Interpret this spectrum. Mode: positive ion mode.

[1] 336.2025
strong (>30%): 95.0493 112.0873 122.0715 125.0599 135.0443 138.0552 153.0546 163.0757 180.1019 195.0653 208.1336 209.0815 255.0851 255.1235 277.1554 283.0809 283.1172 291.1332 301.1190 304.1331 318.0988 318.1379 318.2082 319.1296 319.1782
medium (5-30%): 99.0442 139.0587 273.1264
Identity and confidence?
Small ions: 125.0599 C7H9O2+, 122.0715 C6H8N3+, 112.0873 C5H10N3+, 99.0442 C5H7O2+, 95.0493 C6H7O+. No formula scored well. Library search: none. Elutes at 2.6 min.

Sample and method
Source given for the study: Ocean Environmental Samples
Acquired on: Q Exactive
Sample: method: Q Exactive LC-MS
Dataset: 220420 PlumesBlooms EnvMetabOrbi
